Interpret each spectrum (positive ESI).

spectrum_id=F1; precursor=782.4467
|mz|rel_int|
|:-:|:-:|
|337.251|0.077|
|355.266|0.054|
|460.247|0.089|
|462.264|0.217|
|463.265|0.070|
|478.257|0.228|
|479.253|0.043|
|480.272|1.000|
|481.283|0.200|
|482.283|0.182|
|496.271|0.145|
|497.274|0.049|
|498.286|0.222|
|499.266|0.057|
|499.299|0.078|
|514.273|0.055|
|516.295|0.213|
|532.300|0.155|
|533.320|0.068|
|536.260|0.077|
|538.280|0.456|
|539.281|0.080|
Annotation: Tentative composition C41H68NO11S+. Confidence 0.68. RT = 247 s.
Possible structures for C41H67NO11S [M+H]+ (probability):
  CC(CCC(=O)NCCS(=O)(=O)O)C1CCC2C3C(O)C(O)C4CC(OC5OC6OC7(C)CCC8C(C)CCC(C5C)C68OO7)CCC4(C)C3CCC12C (0.11)
  CC(CCC(=O)NCCS(=O)(=O)O)C1CCC2C3C(OC4OC5OC6(C)CCC7C(C)CCC(C4C)C57OO6)CC4CC(O)CCC4(C)C3CC(O)C12C (0.10)
  CC(CCC(=O)NCCS(=O)(=O)O)C1CCC2C3C(O)CC4CC(OC5OC6OC7(C)CCC8C(C)CCC(C5C)C68OO7)CCC4(C)C3CC(O)C12C (0.08)
  not listed (0.71)
Assigned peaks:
  499.266 C29H39O7+
  355.266 C21H39O2S+
  337.251 C24H33O+

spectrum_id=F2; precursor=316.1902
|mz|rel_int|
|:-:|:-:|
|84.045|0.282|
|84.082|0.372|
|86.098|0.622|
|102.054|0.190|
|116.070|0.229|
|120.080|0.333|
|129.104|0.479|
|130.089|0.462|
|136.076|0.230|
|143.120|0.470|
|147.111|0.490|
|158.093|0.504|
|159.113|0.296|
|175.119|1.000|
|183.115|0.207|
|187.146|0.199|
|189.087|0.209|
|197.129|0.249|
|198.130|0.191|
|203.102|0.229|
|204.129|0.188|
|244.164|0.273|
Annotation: Tentative composition C19H26NO3+. The call may need more than this one scan. Some main peaks are unassigned, so the spectrum may be mixed. RT = 231 s

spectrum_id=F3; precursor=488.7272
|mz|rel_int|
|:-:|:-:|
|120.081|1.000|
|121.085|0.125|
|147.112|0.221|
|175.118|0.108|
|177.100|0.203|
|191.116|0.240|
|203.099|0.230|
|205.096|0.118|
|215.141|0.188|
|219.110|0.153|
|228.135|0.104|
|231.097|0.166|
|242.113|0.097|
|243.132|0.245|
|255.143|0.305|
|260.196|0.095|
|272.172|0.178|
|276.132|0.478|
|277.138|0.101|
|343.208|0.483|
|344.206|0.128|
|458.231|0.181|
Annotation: By mass alone: 147.112 C6H15N2O2+, 120.081 C8H10N+. Possible markers: 120.081 (phenylalanine immonium). No formula scored well. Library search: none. RT = 229 s

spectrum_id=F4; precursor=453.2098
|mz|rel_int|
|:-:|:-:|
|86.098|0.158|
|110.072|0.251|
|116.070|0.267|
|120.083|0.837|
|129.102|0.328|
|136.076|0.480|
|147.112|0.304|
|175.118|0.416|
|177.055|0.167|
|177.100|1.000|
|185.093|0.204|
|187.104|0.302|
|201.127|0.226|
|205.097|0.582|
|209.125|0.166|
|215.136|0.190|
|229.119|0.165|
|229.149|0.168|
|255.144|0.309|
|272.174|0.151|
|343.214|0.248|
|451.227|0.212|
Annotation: By mass alone: 147.112 C6H15N2O2+, 116.070 C5H10NO2+. No formula scored well. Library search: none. RT = 228 s

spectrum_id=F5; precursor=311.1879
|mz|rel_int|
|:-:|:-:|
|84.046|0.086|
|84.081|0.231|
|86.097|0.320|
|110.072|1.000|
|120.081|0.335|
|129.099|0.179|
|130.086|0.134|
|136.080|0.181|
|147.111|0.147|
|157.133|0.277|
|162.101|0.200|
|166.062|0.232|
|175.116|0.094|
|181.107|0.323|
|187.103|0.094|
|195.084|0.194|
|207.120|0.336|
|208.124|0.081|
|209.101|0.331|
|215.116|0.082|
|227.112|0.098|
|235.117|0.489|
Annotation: By mass alone: 120.081 C8H10N+, 86.097 C5H12N+, 84.081 C5H10N+. Possible markers: 120.081 (phenylalanine immonium), 86.097 (leucine or isoleucine immonium), 84.081 (lysine or pipecolate immonium). No formula scored well. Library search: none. RT = 254 s

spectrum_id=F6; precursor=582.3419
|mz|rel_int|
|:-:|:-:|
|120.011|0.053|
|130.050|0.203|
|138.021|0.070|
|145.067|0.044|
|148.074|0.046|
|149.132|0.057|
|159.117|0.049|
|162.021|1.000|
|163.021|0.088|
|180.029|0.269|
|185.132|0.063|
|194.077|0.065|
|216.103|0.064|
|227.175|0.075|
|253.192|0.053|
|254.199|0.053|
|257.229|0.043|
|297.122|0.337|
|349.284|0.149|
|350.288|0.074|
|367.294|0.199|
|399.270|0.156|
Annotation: By mass alone: 149.132 C11H17+, 130.050 C5H8NO3+. No formula scored well. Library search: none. RT = 329 s

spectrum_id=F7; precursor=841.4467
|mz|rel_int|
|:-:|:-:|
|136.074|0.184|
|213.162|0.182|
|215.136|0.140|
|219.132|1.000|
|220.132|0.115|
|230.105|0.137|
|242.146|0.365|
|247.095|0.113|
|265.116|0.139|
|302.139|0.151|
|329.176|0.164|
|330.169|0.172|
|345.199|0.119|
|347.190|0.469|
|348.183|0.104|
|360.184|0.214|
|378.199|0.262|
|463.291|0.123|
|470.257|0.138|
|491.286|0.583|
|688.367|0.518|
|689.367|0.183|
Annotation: No formula scored well. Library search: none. RT = 326 s

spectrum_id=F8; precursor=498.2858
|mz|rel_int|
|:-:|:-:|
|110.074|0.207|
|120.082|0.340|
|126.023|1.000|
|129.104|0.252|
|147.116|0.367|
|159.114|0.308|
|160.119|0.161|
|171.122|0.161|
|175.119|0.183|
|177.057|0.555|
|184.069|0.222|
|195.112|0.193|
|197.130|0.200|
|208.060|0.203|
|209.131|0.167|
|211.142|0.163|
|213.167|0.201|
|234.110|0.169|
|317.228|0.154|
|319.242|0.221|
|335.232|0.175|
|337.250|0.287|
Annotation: Ion C26H44NO6S+, likely [M+H]+ of C26H43NO6S; structure open. Likely class: Steroids and steroid derivatives. Confidence 0.75. RT = 254 s.
Assigned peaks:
  337.250 C24H33O+ (loss of C2H11NO5S)
  319.242 C24H31+ (loss of C2H13NO6S)
  213.167 C13H25S+
  209.131 C16H17+
  208.060 C10H10NO4+
  177.057 C7H13O3S+
  147.116 C11H15+
  126.023 C2H8NO3S+
  120.082 C8H10N+

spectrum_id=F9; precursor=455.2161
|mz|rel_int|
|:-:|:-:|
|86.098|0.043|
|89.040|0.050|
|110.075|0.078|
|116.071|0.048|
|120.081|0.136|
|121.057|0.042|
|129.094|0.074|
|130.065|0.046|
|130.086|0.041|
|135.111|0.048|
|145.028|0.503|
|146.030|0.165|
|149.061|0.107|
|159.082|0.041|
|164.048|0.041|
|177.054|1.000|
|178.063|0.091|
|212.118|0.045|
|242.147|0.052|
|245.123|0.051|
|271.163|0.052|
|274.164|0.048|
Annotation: Ion C25H31N2O6+, likely [M+H]+ of C25H30N2O6; structure open. Confidence 0.80. RT = 271 s.
Assigned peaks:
  274.164 C13H24NO5+ (loss of C12H7NO)
  271.163 C13H23N2O4+ (loss of C12H8O2)
  177.054 C10H9O3+
  145.028 C9H5O2+
  130.086 C6H12NO2+
  130.065 C9H8N+
  120.081 C8H10N+
  116.071 C5H10NO2+

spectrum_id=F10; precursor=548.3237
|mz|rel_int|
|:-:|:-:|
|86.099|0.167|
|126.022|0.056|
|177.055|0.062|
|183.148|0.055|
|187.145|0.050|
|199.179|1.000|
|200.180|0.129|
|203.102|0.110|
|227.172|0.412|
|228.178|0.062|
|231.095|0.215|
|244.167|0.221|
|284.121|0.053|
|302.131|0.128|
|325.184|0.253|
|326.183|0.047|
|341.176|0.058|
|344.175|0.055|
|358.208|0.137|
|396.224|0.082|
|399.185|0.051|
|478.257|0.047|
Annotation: Tentative composition C27H50NO8S+. The call may need more than this one scan. Some main peaks are unassigned, so the spectrum may be mixed. RT = 249 s

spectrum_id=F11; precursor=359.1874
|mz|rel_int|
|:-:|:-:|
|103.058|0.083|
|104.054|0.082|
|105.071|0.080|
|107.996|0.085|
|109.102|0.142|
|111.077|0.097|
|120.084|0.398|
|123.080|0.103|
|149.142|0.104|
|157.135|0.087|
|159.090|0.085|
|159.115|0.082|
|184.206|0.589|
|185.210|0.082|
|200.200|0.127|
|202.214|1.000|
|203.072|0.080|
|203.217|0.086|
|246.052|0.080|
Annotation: By mass alone: 109.102 C8H13+, 105.071 C8H9+. No formula scored well. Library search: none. RT = 296 s

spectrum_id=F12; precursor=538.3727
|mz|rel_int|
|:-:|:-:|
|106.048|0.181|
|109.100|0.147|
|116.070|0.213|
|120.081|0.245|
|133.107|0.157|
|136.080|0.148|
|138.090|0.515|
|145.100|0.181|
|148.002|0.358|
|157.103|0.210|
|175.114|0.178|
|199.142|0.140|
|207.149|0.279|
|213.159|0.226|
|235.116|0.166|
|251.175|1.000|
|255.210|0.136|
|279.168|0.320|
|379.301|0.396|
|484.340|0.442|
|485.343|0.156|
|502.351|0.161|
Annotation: Tentative composition C30H52NO7+. RT = 309 s

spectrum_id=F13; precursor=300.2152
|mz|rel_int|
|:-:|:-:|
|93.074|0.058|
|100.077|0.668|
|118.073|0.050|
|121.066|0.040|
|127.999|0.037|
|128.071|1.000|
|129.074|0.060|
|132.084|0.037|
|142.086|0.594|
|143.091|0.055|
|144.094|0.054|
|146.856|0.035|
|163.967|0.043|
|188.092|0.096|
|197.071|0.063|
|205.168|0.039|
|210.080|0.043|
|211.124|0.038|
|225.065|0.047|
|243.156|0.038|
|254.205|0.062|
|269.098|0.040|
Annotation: Ion C16H30NO4+, likely [M+H]+ of C16H29NO4; structure open. This scan alone may not settle the call. Confidence 0.75. RT = 289 s.
Assigned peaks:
  188.092 C8H14NO4+ (loss of C8H16)
  142.086 C7H12NO2+ (loss of C9H18O2)
  128.071 C6H10NO2+ (loss of C10H20O2)

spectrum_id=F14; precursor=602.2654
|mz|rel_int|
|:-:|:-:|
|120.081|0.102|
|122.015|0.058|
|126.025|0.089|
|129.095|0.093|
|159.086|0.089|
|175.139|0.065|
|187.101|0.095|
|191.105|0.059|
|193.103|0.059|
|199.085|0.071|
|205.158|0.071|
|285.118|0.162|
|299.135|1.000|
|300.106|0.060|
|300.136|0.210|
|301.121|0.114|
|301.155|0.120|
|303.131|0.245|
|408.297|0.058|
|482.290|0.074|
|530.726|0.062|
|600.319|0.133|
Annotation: Ion C33H37N4O7+, likely [M+H]+ of C33H36N4O7; structure open. Likely class: Tetrapyrroles and derivatives. The selected precursor is its M+1 isotope peak. Confidence 0.84. RT = 322 s

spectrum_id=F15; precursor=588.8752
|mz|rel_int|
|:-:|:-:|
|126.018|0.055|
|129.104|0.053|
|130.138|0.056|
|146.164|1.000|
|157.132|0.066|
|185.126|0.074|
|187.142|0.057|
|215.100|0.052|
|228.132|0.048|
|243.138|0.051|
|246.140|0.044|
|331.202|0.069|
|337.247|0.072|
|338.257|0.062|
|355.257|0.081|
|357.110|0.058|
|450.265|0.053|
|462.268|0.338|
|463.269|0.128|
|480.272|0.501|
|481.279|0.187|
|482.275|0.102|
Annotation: By mass alone: 146.164 C7H20N3+, 126.018 C5H4NO3+. No formula scored well. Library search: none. RT = 236 s

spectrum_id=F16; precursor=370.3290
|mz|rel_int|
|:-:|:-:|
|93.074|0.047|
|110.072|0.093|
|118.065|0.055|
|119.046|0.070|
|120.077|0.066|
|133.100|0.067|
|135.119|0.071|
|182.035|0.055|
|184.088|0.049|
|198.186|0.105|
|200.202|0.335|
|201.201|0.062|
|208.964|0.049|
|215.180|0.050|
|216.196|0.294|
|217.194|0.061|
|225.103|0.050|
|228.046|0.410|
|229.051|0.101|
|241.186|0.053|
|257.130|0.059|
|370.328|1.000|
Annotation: Tentative composition C22H44NO3+. This scan alone may not settle the call. RT = 304 s

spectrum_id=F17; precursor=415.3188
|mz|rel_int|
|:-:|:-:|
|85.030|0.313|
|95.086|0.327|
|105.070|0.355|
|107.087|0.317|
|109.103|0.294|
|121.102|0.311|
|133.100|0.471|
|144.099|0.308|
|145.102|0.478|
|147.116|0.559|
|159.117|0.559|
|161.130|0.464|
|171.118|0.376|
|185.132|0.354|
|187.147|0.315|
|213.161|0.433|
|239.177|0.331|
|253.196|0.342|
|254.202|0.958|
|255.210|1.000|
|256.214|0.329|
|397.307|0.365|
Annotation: Ion C27H43O3+, likely [M+H-2H2O]+ of C27H46O5; structure open. Likely class: Steroids and steroid derivatives. Confidence 0.82. RT = 333 s.
Possible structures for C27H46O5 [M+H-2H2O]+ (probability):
  CC(CCCC(C)C1C(O)CC2C3C(O)CC4CC(O)CCC4(C)C3CCC21C)C(=O)O (0.45)
  CC(CCCC(C)C1CC(O)C2C3C(O)CC4CC(O)CCC4(C)C3CCC12C)C(=O)O (0.10)
  trihydroxycholestanoic acid, CC(CCCC(C)C1CCC2C3C(O)CC4CC(O)CCC4(C)C3CC(O)C12C)C(=O)O (0.04)
  1beta,3alpha,7alpha-trihydroxy-5beta-cholestan-26-oic acid, CC(CCCC(C)C1CCC2C3C(O)CC4CC(O)CC(O)C4(C)C3CCC12C)C(=O)O (0.04)
  not listed (0.37)
Assigned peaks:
  397.307 C27H41O2+ (loss of H2O)
  255.210 C19H27+ (loss of C8H16O3)
  253.196 C19H25+ (loss of C8H18O3)
  187.147 C14H19+
  185.132 C14H17+
  159.117 C12H15+
  147.116 C11H15+
  145.102 C11H13+
  133.100 C10H13+
  121.102 C9H13+
  105.070 C8H9+
  95.086 C7H11+

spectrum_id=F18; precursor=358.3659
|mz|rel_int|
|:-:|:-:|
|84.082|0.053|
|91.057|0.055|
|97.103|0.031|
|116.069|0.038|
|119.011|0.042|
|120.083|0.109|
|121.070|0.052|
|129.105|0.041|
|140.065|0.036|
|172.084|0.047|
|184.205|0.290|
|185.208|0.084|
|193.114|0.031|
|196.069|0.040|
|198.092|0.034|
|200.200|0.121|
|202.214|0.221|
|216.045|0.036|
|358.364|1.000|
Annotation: By mass alone: 116.069 C5H10NO2+, 84.082 C5H10N+. Possible markers: 84.082 (lysine or pipecolate immonium). No formula scored well. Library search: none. RT = 297 s

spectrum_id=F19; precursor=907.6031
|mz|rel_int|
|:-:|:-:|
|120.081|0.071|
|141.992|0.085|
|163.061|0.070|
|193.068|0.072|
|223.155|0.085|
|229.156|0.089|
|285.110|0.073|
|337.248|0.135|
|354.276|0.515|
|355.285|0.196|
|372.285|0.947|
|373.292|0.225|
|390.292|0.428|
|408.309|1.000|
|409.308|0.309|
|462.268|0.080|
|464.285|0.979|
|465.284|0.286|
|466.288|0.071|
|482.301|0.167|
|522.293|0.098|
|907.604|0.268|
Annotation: By mass alone: 120.081 C8H10N+. No formula scored well. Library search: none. RT = 299 s

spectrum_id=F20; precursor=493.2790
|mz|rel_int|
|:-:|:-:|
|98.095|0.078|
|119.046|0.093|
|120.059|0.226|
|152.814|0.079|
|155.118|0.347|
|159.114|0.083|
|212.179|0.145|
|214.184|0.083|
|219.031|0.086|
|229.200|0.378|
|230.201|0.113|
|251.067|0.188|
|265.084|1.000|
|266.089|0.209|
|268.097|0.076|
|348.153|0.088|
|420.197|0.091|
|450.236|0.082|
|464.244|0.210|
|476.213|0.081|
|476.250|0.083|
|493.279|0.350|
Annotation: No formula scored well. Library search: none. RT = 239 s

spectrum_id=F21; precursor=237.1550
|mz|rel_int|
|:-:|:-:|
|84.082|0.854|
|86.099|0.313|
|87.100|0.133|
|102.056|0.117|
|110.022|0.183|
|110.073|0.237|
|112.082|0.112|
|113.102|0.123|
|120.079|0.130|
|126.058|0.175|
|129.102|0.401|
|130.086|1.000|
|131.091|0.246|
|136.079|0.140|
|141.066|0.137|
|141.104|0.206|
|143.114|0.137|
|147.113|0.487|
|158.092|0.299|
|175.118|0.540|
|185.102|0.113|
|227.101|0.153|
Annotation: By mass alone: 102.056 C4H8NO2+. Formula candidates: C8H21N4O4+ (68% of fragment height). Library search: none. RT = 228 s

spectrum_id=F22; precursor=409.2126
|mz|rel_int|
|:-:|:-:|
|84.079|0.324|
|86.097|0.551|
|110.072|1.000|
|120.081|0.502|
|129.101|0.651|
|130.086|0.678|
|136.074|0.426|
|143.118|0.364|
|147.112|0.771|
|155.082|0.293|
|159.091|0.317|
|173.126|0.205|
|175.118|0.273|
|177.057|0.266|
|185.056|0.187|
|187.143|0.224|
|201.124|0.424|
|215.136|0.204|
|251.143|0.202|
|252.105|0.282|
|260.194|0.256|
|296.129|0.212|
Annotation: By mass alone: 120.081 C8H10N+, 86.097 C5H12N+. Possible markers: 120.081 (phenylalanine immonium), 86.097 (leucine or isoleucine immonium). No formula scored well. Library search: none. RT = 255 s

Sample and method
Organism: Mus musculus
Mass spectrometer: maXis
Method: C18 reverse phase, ESI positive, maXis Impact HD
Treatment: vehicle gavage
Material: ileum
Extract: methanol-water (7:3)
Health: healthy
Background: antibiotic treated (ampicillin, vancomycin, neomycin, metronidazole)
Data set: Antibiotic Mice All Tissue
